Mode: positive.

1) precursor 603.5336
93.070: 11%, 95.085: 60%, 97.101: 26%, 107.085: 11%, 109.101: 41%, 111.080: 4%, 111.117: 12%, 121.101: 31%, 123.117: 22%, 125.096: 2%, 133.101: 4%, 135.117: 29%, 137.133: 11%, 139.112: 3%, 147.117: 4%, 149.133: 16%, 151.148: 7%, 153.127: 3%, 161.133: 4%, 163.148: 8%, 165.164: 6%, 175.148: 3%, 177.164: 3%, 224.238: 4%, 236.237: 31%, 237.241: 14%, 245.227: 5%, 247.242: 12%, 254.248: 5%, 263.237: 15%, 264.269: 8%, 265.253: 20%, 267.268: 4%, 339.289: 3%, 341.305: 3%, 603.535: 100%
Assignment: C39H71O4+; most likely C39H72O5 as [M+H-H2O]+. No structure assigned. Class: Glycerolipids. Confidence 0.87. Elutes at 1412 s.

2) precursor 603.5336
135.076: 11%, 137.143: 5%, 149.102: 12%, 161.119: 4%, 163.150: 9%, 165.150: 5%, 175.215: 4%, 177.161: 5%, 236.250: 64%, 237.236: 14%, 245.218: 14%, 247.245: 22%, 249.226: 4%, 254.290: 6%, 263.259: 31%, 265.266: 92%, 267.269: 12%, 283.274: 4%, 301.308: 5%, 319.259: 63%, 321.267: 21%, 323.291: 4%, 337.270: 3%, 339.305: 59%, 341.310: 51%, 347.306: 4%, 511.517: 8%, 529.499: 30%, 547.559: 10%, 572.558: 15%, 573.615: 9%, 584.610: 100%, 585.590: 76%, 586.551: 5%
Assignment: Ion formula probably C39H71O4+. Elutes at 1412 s.

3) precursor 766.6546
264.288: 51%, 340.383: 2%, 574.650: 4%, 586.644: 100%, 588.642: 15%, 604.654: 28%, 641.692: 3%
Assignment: The ion is C46H88NO7+. This scan alone may not settle the call. Elutes at 1414 s.

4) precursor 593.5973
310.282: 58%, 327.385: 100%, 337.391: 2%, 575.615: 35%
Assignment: The ion is C38H77N2O2+. This scan alone may not settle the call. Elutes at 1436 s.

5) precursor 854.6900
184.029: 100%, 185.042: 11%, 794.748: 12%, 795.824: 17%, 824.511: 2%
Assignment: Ion formula probably C50H95NO7P+. What was isolated is the M+2 isotope of that ion. Confidence 0.68. Elutes at 1439 s.

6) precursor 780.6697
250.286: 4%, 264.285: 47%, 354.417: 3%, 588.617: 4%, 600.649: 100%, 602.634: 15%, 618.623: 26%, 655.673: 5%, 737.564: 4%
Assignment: Ion formula probably C47H90NO7+. Elutes at 1442 s.

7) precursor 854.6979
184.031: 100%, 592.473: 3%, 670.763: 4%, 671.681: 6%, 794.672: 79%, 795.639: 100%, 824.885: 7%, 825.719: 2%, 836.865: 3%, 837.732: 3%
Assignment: Ion formula probably C50H97NO7P+. This scan alone may not settle the call. Elutes at 1450 s.

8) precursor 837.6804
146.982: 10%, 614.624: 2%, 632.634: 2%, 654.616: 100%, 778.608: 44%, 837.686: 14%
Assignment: Probably SM 42:1;O2, C47H95N2O6P, as [M+Na]+. Confidence 0.83. Elutes at 1465 s.

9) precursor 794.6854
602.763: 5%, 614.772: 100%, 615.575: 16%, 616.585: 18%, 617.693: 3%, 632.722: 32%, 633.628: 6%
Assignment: Ion formula probably C48H92NO7+. Some main peaks are unassigned, so the spectrum may be mixed. Elutes at 1465 s.

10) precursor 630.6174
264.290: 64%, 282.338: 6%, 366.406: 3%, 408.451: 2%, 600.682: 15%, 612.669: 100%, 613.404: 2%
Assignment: Ion formula probably C42H80NO2+. This scan alone may not settle the call. Some main peaks are unassigned, so the spectrum may be mixed. Elutes at 1467 s.

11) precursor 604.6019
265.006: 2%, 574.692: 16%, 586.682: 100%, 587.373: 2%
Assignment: The ion is C40H78NO2+. This scan alone may not settle the call. Some main peaks are unassigned, so the spectrum may be mixed. Elutes at 1470 s.

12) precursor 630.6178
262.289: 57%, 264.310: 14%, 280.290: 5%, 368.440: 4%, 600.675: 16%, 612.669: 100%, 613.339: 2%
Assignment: The ion is C42H80NO2+. This scan alone may not settle the call. Some main peaks are unassigned, so the spectrum may be mixed. Elutes at 1476 s.

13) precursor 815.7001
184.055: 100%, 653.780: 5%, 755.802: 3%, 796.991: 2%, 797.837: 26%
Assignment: The ion is C47H96N2O6P+. This scan alone may not settle the call. Some main peaks are unassigned, so the spectrum may be mixed. Elutes at 1483 s.

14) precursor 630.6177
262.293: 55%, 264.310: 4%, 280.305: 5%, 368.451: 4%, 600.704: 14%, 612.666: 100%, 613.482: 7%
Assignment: The ion is C42H80NO2+. This scan alone may not settle the call. Some main peaks are unassigned, so the spectrum may be mixed. Elutes at 1486 s.

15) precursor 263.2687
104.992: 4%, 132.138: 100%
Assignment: Ion formula probably C14H35N2O2+. Confidence 0.74. Elutes at 1493 s.

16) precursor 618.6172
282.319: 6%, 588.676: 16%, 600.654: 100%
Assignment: Reads as inorganic or metal-containing ion. This scan alone may not settle the call. Confidence 0.78. Elutes at 1496 s.

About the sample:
MS platform: LTQ Velos ETD
Preparation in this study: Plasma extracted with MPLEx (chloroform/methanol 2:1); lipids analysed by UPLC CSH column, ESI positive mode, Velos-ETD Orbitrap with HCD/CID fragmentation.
Run type: pooled QC
Method: LC-MS/MS lipidomics, positive mode
Dataset: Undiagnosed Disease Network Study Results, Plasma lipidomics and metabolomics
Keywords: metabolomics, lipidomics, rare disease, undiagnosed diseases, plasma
